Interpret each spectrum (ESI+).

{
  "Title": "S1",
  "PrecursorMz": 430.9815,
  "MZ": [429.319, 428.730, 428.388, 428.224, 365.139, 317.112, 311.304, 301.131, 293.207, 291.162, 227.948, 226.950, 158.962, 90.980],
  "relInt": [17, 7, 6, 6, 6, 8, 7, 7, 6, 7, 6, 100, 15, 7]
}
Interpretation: Reads as inorganic or metal-containing ion. This scan alone may not settle the call. tR 12.4 min.

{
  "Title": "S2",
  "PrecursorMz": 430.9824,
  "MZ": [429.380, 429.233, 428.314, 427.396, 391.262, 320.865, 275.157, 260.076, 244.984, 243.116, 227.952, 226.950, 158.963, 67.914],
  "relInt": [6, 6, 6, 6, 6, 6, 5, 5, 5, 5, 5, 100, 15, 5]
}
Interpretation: Reads as inorganic or metal-containing ion. tR 11.9 min.

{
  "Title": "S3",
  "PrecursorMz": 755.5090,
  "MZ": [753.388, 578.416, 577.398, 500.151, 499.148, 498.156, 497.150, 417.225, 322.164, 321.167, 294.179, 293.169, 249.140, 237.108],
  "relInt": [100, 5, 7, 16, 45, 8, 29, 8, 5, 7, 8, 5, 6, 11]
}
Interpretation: Ion formula probably C40H76KO10+. Another ion of the same compound would help confirm this. Some main peaks are unassigned, so the spectrum may be mixed. tR 10.5 min.

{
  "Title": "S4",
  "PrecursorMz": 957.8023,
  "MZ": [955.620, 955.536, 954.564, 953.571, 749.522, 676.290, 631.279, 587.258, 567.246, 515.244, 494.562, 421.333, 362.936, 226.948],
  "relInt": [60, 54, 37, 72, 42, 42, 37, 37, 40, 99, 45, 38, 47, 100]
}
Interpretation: Ion formula probably C63H105O6+. Another ion of the same compound would help confirm this. Some main peaks are unassigned, so the spectrum may be mixed. tR 11.7 min.

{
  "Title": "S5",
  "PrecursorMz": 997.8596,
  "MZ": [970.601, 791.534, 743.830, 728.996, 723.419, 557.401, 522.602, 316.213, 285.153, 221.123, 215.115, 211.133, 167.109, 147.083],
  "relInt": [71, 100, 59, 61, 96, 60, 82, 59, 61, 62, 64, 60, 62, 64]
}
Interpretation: Ion formula probably C67H113O5+. tR 9.9 min.

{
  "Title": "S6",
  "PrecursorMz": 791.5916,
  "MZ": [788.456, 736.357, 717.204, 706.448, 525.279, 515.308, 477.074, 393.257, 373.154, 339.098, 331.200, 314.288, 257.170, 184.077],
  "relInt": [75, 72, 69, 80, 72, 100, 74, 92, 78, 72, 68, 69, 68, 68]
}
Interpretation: A weak lead: PC 34:2;O, C42H80NO9P, [M+NH4]+. tR 5.9 min.

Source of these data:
Source: Cyanobacteria
Mass spectrometer: maXis
Preparation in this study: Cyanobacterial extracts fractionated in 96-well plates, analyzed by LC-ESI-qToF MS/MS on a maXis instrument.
Method: LC-ESI-qToF MS/MS, maXis
Project: Cyanobacteria
MassIVE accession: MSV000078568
